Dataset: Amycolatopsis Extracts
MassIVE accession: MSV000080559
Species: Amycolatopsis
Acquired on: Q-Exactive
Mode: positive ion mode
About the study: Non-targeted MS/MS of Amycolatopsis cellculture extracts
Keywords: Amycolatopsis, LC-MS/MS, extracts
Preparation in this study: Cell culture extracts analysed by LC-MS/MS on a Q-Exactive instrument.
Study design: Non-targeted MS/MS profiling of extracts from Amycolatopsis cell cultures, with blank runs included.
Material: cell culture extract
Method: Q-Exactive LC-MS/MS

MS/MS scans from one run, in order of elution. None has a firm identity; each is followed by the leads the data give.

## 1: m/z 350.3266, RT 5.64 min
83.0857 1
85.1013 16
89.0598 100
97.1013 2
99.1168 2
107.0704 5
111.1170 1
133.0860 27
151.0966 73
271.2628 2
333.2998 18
[M+NH4]+ of C19H40O4; a weak lead is 2-[2-(2-tridecoxyethoxy)ethoxy]ethanol, CCCCCCCCCCCCCOCCOCCOCCO or something close to it. Confidence 0.58.
Assigned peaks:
- 333.2998 C19H41O4+ (loss of NH3)
- 151.0966 C6H15O4+
- 107.0704 C4H11O3+
- 85.1013 C6H13+
Ranked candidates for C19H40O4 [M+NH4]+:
- 0.58 2-[2-(2-tridecoxyethoxy)ethoxy]ethanol, CCCCCCCCCCCCCOCCOCCOCCO
- 0.42 none of these

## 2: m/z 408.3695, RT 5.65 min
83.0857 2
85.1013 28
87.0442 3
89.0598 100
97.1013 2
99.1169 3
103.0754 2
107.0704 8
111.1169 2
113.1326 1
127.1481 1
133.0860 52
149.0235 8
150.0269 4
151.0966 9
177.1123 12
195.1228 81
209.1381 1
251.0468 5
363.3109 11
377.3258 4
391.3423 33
[M+NH4]+ of C22H46O5; a weak lead is 2-[2-[2-(2-tetradecoxyethoxy)ethoxy]ethoxy]ethanol, CCCCCCCCCCCCCCOCCOCCOCCOCCO or something close to it. Likely class: Organooxygen compounds. Confidence 0.68.
Assigned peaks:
- 391.3423 C22H47O5+ (loss of NH3)
- 363.3109 C20H43O5+ (loss of C2H7N)
- 195.1228 C8H19O5+
- 151.0966 C6H15O4+
- 107.0704 C4H11O3+
- 85.1013 C6H13+
Ranked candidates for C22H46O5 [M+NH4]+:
- 0.68 2-[2-[2-(2-tetradecoxyethoxy)ethoxy]ethoxy]ethanol, CCCCCCCCCCCCCCOCCOCCOCCOCCO
- 0.32 none of these

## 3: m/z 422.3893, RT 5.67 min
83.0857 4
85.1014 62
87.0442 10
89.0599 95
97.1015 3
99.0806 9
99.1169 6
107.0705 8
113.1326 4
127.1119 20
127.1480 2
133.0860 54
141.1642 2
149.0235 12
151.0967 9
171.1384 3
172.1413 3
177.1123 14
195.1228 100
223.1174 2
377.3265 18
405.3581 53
Fragments with one fitting formula: 107.0705 C4H11O3+, 99.1169 C7H15+, 89.0599 C4H9O2+, 87.0442 C4H7O2+, 85.1014 C6H13+. Often a marker: 89.0599 (polyethylene glycol unit); isomers are possible.

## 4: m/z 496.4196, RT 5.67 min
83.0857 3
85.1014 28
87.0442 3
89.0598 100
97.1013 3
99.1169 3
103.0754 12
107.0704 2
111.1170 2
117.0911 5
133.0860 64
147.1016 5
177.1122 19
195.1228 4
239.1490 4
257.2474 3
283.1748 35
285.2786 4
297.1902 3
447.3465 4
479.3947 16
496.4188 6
[M+NH4]+ of C26H54O7; a weak lead is 3,6,9,12,15,18-Hexaoxadotriacontan-1-ol, CCCCCCCCCCCCCCOCCOCCOCCOCCOCCOCCO or something close to it. Confidence 0.59.
Assigned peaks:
- 496.4188 precursor
- 479.3947 C26H55O7+ (loss of NH3)
- 283.1748 C12H27O7+
- 147.1016 C7H15O3+
- 117.0911 C6H13O2+
- 103.0754 C5H11O2+
- 85.1014 C6H13+
Ranked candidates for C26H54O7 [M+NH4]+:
- 0.59 3,6,9,12,15,18-Hexaoxadotriacontan-1-ol, CCCCCCCCCCCCCCOCCOCCOCCOCCOCCOCCO
- 0.41 none of these

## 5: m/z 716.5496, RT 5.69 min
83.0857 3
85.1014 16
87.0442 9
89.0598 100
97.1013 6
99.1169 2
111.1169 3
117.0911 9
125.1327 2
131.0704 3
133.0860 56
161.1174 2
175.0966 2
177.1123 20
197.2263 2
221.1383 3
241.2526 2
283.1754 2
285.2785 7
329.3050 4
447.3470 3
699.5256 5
[M+NH4]+ of C36H74O12; a weak lead is CCCCCCCCCCCCCCOCCOCCOCCOCCOCCOCCOCCOCCOCCOCCOCCO or something close to it. Confidence 0.69.
Assigned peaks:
- 699.5256 C36H75O12+ (loss of NH3)
- 285.2785 C18H37O2+
- 177.1123 C8H17O4+
- 133.0860 C6H13O3+
- 117.0911 C6H13O2+
- 97.1013 C7H13+
- 89.0598 C4H9O2+
- 87.0442 C4H7O2+
- 85.1014 C6H13+
Ranked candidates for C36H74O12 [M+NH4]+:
- 0.69 CCCCCCCCCCCCCCOCCOCCOCCOCCOCCOCCOCCOCCOCCOCCOCCO
- 0.31 none of these

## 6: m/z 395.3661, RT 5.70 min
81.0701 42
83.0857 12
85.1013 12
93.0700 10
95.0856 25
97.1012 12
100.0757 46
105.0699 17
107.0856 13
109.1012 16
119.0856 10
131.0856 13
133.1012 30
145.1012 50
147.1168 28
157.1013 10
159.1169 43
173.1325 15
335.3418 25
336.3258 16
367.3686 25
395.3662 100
Ion formula probably C29H47+. Likely class: Steroids and steroid derivatives. This scan alone may not settle the call. Confidence 0.86.
Assigned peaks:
- 395.3662 precursor
- 173.1325 C13H17+
- 159.1169 C12H15+
- 157.1013 C12H13+
- 147.1168 C11H15+
- 145.1012 C11H13+
- 133.1012 C10H13+
- 131.0856 C10H11+
- 119.0856 C9H11+
- 109.1012 C8H13+
- 107.0856 C8H11+
- 105.0699 C8H9+
- 97.1012 C7H13+
- 95.0856 C7H11+
- 93.0700 C7H9+
- 85.1013 C6H13+
- 83.0857 C6H11+
- 81.0701 C6H9+
Ranked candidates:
- 0.15 Ikshusterol, CCC(CCC(C)C1CCC2C3C(O)C=C4CC(O)CCC4(C)C3CCC12C)C(C)C as [M+H-2H2O]+
- 0.04 Stigmast-4-ene-3,6-diol, CCC(CCC(C)C1CCC2C3CC(O)C4=CC(O)CCC4(C)C3CCC12C)C(C)C as [M+H-2H2O]+
- 0.03 CCC(CCC(C)C1CCC2C3C=CC4=CC=CCC4(C)C3CCC12C)C(C)C as [M+H]+
- 0.78 none of these

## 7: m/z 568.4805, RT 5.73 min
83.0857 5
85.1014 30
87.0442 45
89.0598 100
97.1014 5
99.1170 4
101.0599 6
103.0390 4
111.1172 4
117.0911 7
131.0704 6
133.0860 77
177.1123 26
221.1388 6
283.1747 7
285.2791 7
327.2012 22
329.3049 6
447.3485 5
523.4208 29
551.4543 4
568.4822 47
C30H66NO8+; most likely C30H62O8 as [M+NH4]+. No structure assigned. This scan alone may not settle the call. Confidence 0.77.
Assigned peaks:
- 568.4822 precursor
- 523.4208 C28H59O8+ (loss of C2H7N)
- 327.2012 C14H31O8+
- 285.2791 C18H37O2+
- 283.1747 C12H27O7+
- 131.0704 C6H11O3+
- 117.0911 C6H13O2+
- 111.1172 C8H15+
- 101.0599 C5H9O2+
- 99.1170 C7H15+
- 97.1014 C7H13+
- 87.0442 C4H7O2+
- 85.1014 C6H13+
- 83.0857 C6H11+
Ranked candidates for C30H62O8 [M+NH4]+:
- 0.48 CCCCCCCCCCCCCCCCOCCOCCOCCOCCOCCOCCOCCO
- 0.52 none of these

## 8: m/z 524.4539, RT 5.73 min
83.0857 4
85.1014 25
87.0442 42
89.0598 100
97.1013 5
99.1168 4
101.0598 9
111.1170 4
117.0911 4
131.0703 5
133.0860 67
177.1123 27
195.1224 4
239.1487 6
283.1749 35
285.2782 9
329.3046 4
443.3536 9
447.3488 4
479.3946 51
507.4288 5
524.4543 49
C28H62NO7+; most likely C28H58O7 as [M+NH4]+. No structure assigned. Confidence 0.85.
Assigned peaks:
- 524.4543 precursor
- 507.4288 C28H59O7+ (loss of NH3)
- 479.3946 C26H55O7+ (loss of C2H7N)
- 285.2782 C18H37O2+
- 283.1749 C12H27O7+
- 239.1487 C10H23O6+
- 131.0703 C6H11O3+
- 101.0598 C5H9O2+
- 97.1013 C7H13+
- 87.0442 C4H7O2+
- 85.1014 C6H13+
Ranked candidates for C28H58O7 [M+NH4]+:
- 0.50 CCCCCCCCCCCCCCCCOCCOCCOCCOCCOCCOCCO
- 0.50 none of these

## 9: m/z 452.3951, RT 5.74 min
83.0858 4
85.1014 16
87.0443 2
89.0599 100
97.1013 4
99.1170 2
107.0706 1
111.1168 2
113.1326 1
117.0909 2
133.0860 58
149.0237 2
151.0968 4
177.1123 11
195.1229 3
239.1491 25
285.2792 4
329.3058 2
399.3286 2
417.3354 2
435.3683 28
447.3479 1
[M+NH4]+ of C24H50O6; a weak lead is CCCCCCCCCCCCCCOCCOCCOCCOCCOCCO or something close to it. Confidence 0.54.
Assigned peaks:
- 435.3683 C24H51O6+ (loss of NH3)
- 239.1491 C10H23O6+
- 151.0968 C6H15O4+
- 85.1014 C6H13+
Ranked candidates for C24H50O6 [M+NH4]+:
- 0.54 CCCCCCCCCCCCCCOCCOCCOCCOCCOCCO
- 0.46 none of these

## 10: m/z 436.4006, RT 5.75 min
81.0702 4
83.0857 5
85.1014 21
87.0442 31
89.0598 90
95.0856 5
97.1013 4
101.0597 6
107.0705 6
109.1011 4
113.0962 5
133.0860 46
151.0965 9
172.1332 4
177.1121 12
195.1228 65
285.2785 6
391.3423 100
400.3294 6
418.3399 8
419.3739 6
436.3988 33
C24H54NO5+; most likely C24H50O5 as [M+NH4]+. No structure assigned. Confidence 0.81.
Assigned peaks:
- 436.3988 precursor
- 419.3739 C24H51O5+ (loss of NH3)
- 391.3423 C22H47O5+ (loss of C2H7N)
- 195.1228 C8H19O5+
- 172.1332 C9H18NO2+
- 151.0965 C6H15O4+
- 113.0962 C7H13O+
- 109.1011 C8H13+
- 107.0705 C4H11O3+
- 101.0597 C5H9O2+
- 97.1013 C7H13+
- 95.0856 C7H11+
- 87.0442 C4H7O2+
- 85.1014 C6H13+
- 83.0857 C6H11+
- 81.0702 C6H9+
Ranked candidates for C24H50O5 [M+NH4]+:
- 0.50 2-[2-[2-(2-hexadecoxyethoxy)ethoxy]ethoxy]ethanol, CCCCCCCCCCCCCCCCOCCOCCOCCOCCO
- 0.50 none of these

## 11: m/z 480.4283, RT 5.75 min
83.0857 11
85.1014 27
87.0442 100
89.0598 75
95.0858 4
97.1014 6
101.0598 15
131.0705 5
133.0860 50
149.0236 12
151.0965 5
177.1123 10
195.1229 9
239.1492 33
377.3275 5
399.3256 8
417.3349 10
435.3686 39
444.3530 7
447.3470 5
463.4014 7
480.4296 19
C26H58NO6+; most likely C26H54O6 as [M+NH4]+. No structure assigned. This scan alone may not settle the call. Confidence 0.78.
Assigned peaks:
- 480.4296 precursor
- 463.4014 C26H55O6+ (loss of NH3)
- 435.3686 C24H51O6+ (loss of C2H7N)
- 377.3275 C21H45O5+
- 239.1492 C10H23O6+
- 195.1229 C8H19O5+
- 151.0965 C6H15O4+
- 131.0705 C6H11O3+
- 101.0598 C5H9O2+
- 97.1014 C7H13+
- 95.0858 C7H11+
- 87.0442 C4H7O2+
- 85.1014 C6H13+
- 83.0857 C6H11+
Ranked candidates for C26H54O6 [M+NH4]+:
- 0.41 2-[2-[2-[2-(2-hexadecoxyethoxy)ethoxy]ethoxy]ethoxy]ethanol, CCCCCCCCCCCCCCCCOCCOCCOCCOCCOCCO
- 0.59 none of these

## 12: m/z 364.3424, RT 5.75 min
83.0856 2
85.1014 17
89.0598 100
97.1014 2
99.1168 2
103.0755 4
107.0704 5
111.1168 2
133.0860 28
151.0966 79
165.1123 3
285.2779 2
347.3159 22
[M+NH4]+ of C20H42O4; a weak lead is 2-[2-(2-tetradecoxyethoxy)ethoxy]ethanol, CCCCCCCCCCCCCCOCCOCCOCCO or something close to it. Likely class: Organooxygen compounds. Confidence 0.61.
Assigned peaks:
- 347.3159 C20H43O4+ (loss of NH3)
- 151.0966 C6H15O4+
- 107.0704 C4H11O3+
- 103.0755 C5H11O2+
- 85.1014 C6H13+
Ranked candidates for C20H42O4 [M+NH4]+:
- 0.61 2-[2-(2-tetradecoxyethoxy)ethoxy]ethanol, CCCCCCCCCCCCCCOCCOCCOCCO
- 0.39 none of these

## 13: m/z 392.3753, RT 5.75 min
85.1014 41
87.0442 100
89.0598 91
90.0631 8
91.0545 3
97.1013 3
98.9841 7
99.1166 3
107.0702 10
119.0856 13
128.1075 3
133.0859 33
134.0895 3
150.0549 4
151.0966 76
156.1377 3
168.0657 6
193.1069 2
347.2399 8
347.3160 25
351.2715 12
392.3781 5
Ion formula probably C22H50NO4+. This scan alone may not settle the call. Confidence 0.54.
Assigned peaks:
- 392.3781 precursor
- 347.3160 C20H43O4+ (loss of C2H7N)
- 151.0966 C6H15O4+
- 119.0856 C9H11+
- 107.0702 C4H11O3+
- 87.0442 C4H7O2+
- 85.1014 C6H13+
Ranked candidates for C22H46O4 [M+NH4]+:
- 0.30 2-[2-(2-hexadecoxyethoxy)ethoxy]ethanol, CCCCCCCCCCCCCCCCOCCOCCOCCO
- 0.70 none of these

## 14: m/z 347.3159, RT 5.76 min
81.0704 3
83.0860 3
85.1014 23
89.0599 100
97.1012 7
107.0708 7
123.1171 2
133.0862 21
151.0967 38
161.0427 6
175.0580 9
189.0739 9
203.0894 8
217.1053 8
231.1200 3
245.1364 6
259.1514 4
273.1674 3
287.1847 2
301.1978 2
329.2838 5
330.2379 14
[M+H]+ of C20H42O4; a weak lead is 2-[2-(2-tetradecoxyethoxy)ethoxy]ethanol, CCCCCCCCCCCCCCOCCOCCOCCO or something close to it. Likely class: Organooxygen compounds. Confidence 0.70.
Assigned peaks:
- 151.0967 C6H15O4+
- 107.0708 C4H11O3+
- 97.1012 C7H13+
- 85.1014 C6H13+
Ranked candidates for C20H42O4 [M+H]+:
- 0.70 2-[2-(2-tetradecoxyethoxy)ethoxy]ethanol, CCCCCCCCCCCCCCOCCOCCOCCO
- 0.30 none of these

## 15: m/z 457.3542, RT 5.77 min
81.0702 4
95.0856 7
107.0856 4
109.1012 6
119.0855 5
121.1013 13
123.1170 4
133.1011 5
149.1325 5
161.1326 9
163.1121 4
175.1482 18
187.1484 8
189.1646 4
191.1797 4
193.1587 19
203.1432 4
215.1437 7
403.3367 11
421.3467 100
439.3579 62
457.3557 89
Fragments with one fitting formula: 161.1326 C12H17+, 121.1013 C9H13+, 119.0855 C9H11+, 109.1012 C8H13+, 95.0856 C7H11+.

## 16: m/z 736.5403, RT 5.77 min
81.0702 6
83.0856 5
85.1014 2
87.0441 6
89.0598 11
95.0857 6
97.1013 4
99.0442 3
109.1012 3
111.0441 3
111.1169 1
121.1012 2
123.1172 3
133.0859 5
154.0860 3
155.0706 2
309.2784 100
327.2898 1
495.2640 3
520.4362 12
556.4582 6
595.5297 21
Fragments with one fitting formula: 95.0857 C7H11+, 89.0598 C4H9O2+, 87.0441 C4H7O2+, 83.0856 C6H11+, 81.0702 C6H9+. Tentative formulas, best first: C42H74NO9+ 0.19.

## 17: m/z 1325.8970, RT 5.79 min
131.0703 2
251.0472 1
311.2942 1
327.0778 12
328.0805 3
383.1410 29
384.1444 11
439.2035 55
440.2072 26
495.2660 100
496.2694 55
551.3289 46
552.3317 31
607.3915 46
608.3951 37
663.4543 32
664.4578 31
[2M+H]+ of C42H63O4P, probably Tris(2,4-di-tert-butylphenyl)phosphate, CC(C)(C)c1ccc(OP(=O)(Oc2ccc(C(C)(C)C)cc2C(C)(C)C)Oc2ccc(C(C)(C)C)cc2C(C)(C)C)c(C(C)(C)C)c1. This ion alone may not settle the call. Confidence 0.70.
Assigned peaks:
- 383.1410 C22H24O4P+

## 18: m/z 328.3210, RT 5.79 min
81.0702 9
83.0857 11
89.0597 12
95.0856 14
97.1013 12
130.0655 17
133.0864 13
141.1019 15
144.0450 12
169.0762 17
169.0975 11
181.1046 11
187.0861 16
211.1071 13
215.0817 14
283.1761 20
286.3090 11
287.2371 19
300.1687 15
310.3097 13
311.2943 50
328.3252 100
Neutral losses: NH3 to 311.2943, H2O to 310.3097. Fragments with one fitting formula: 97.1013 C7H13+, 95.0856 C7H11+, 89.0597 C4H9O2+, 83.0857 C6H11+, 81.0702 C6H9+. Often a marker: 89.0597 (polyethylene glycol unit); isomers are possible.

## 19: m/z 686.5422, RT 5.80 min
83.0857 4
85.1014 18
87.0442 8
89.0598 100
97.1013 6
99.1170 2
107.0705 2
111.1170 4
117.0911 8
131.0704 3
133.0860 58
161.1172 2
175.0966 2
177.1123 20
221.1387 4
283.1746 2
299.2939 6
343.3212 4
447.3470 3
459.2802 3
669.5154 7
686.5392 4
[M+NH4]+ of C35H72O11; a weak lead is CCCCCCCCCCCCCCCOCCOCCOCCOCCOCCOCCOCCOCCOCCOCCO or something close to it. Confidence 0.63.
Assigned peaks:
- 686.5392 precursor
- 669.5154 C35H73O11+ (loss of NH3)
- 299.2939 C19H39O2+
- 177.1123 C8H17O4+
- 133.0860 C6H13O3+
- 117.0911 C6H13O2+
- 97.1013 C7H13+
- 89.0598 C4H9O2+
- 87.0442 C4H7O2+
- 85.1014 C6H13+
- 83.0857 C6H11+
Ranked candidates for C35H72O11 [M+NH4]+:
- 0.63 CCCCCCCCCCCCCCCOCCOCCOCCOCCOCCOCCOCCOCCOCCOCCO
- 0.37 none of these

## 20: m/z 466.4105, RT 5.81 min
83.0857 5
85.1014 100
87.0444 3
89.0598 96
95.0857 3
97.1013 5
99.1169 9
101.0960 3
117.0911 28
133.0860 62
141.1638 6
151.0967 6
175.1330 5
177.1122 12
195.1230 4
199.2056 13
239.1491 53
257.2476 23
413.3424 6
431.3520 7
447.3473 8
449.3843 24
[M+NH4]+ of C25H52O6; a weak lead is CCCCCCCCCCCCCCCOCCOCCOCCOCCOCCO or something close to it. Likely class: Organooxygen compounds. Confidence 0.51.
Assigned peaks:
- 449.3843 C25H53O6+ (loss of NH3)
- 239.1491 C10H23O6+
- 199.2056 C13H27O+
- 195.1230 C8H19O5+
- 175.1330 C9H19O3+
- 151.0967 C6H15O4+
- 141.1638 C10H21+
- 117.0911 C6H13O2+
- 99.1169 C7H15+
- 97.1013 C7H13+
- 85.1014 C6H13+
- 83.0857 C6H11+
Ranked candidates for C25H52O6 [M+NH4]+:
- 0.51 CCCCCCCCCCCCCCCOCCOCCOCCOCCOCCO
- 0.49 none of these

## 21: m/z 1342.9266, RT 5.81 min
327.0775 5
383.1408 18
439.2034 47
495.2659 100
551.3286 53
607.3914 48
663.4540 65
The ion is C84H130NO8P2+. This ion alone may not settle the call. Much of the strong signal is not assigned to this ion.

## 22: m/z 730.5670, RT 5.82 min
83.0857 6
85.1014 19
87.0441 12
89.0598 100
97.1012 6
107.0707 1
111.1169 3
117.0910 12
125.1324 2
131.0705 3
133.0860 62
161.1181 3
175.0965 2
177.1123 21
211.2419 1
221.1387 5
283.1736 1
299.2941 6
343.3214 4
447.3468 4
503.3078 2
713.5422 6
[M+NH4]+ of C37H76O12; a weak lead is CCCCCCCCCCCCCCCOCCOCCOCCOCCOCCOCCOCCOCCOCCOCCOCCO or something close to it. Confidence 0.52.
Assigned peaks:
- 713.5422 C37H77O12+ (loss of NH3)
- 299.2941 C19H39O2+
- 221.1387 C10H21O5+
- 177.1123 C8H17O4+
- 133.0860 C6H13O3+
- 117.0910 C6H13O2+
- 97.1012 C7H13+
- 89.0598 C4H9O2+
- 87.0441 C4H7O2+
- 85.1014 C6H13+
- 83.0857 C6H11+
Ranked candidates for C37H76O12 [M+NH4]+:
- 0.41 CCCCCCCCCCCCCCCOCCOCCOCCOCCOCCOCCOCCOCCOCCOCCOCCO
- 0.59 none of these
